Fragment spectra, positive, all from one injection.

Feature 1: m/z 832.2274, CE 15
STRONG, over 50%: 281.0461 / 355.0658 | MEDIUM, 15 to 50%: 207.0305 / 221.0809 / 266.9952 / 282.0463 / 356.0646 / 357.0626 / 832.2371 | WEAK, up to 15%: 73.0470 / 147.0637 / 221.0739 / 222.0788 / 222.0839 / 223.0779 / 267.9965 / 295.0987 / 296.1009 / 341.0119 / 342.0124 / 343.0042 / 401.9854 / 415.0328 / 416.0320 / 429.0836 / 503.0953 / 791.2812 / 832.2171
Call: Reads as siloxane background ion. (p = 0.95). Retention time: 1475 s.

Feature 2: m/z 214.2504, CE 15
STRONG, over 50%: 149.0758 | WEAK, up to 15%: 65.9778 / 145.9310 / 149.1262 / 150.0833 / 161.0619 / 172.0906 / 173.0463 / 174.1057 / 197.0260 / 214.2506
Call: Best ion formula, uncertain: C14H32N+. A better scan would help confirm this. Some main peaks are unassigned, so the spectrum may be mixed. Retention time: 1478 s.

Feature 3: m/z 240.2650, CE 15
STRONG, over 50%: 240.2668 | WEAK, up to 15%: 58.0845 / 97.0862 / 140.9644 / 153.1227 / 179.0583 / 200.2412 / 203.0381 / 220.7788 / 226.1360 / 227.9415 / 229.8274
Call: Best ion formula, uncertain: C16H34N+. May be an in-source fragment. Retention time: 1479 s.

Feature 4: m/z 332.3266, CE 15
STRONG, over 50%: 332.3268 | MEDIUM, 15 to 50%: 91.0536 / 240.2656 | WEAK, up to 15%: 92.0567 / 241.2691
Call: [M]+ of C23H42N; probably Benzyl-dimethyl-tetradecylammonium, CCCCCCCCCCCCCC[N+](C)(C)Cc1ccccc1 or a near isomer. Class: Benzene and substituted derivatives. A better scan would help confirm this. (p = 0.89). Retention time: 1481 s.
Ranked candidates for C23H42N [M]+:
  Benzyl-dimethyl-tetradecylammonium, CCCCCCCCCCCCCC[N+](C)(C)Cc1ccccc1 (89%)
  other (11%)
Peak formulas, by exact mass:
  332.3268 precursor
  240.2656 C16H34N+ loss of C7H8
  91.0536 C7H7+

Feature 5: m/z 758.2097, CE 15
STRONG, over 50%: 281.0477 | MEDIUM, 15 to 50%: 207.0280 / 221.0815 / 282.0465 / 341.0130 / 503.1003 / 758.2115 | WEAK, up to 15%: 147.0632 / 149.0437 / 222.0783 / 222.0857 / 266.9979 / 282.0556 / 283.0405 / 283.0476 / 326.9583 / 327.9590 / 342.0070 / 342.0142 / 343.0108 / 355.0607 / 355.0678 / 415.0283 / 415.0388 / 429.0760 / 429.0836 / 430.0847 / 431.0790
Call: Reads as siloxane background ion. (p = 0.95). Retention time: 1485 s.

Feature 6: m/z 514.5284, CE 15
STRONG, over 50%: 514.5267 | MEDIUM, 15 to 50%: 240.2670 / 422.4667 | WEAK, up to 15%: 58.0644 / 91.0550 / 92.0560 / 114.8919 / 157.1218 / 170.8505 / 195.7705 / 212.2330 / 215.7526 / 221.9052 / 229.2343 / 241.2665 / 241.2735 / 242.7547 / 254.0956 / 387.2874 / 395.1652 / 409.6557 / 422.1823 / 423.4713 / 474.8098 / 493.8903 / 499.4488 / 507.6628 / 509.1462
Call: Best ion formula, uncertain: C36H68N+. A better scan would help confirm this. (p = 0.72). Retention time: 1489 s.
Ranked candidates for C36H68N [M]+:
  benzyl-methyl-di(tetradecyl)azanium, CCCCCCCCCCCCCC[N+](C)(CCCCCCCCCCCCCC)Cc1ccccc1 (24%)
  other (76%)
Peak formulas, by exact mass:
  514.5267 precursor
  422.4667 C29H60N+ loss of C7H8
  240.2670 C16H34N+

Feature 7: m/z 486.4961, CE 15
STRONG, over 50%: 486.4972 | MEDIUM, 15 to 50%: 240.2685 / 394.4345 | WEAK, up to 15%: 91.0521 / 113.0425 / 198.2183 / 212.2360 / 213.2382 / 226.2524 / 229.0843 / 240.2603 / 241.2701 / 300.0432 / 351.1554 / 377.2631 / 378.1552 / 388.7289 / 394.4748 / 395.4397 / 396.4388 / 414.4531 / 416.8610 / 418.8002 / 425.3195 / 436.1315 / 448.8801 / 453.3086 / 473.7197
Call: Ion C34H64N+, likely [M]+ of C34H64N; structure open. Class: Benzene and substituted derivatives. A better scan would help confirm this. (p = 0.83). Retention time: 1490 s.
Ranked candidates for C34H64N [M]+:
  benzyl-methyl-di(tridecyl)azanium, CCCCCCCCCCCCC[N+](C)(CCCCCCCCCCCCC)Cc1ccccc1 (16%)
  CCCCCCCCCCCCCC[N+](C)(CCCCCCCCCCCC)Cc1ccccc1 (in silico) (12%)
  other (72%)
Peak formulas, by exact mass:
  486.4972 precursor
  394.4345 C27H56N+ loss of C7H8
  240.2685 C16H34N+
  226.2524 C15H32N+
  212.2360 C14H30N+

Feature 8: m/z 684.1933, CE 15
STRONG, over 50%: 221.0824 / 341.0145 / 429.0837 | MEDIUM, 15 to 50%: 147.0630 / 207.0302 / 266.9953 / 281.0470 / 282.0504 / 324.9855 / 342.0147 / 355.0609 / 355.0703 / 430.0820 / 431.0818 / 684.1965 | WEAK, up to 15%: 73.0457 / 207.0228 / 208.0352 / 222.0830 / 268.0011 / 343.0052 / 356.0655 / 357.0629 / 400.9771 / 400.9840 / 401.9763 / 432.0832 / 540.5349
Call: Reads as siloxane background ion. A better scan would help confirm this. (p = 0.93). Retention time: 1495 s.

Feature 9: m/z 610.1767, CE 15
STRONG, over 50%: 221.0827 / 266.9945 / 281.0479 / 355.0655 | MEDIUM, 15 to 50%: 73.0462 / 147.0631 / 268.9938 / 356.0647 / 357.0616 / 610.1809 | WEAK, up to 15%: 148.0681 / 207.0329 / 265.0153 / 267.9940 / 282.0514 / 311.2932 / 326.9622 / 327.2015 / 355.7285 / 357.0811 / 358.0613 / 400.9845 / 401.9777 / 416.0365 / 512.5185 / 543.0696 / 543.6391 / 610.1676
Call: Reads as siloxane background ion. (p = 0.95). Retention time: 1496 s.

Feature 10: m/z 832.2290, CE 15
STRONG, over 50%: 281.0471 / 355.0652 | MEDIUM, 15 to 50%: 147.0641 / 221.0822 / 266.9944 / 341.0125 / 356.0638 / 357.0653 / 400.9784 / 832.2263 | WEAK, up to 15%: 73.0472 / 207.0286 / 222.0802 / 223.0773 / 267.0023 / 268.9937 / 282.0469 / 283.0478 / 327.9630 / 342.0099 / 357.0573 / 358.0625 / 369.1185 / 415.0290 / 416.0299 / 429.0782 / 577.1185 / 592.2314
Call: Reads as siloxane background ion. (p = 0.95). Retention time: 1496 s.

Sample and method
Acquired on: Waters SYNAPT G2-S
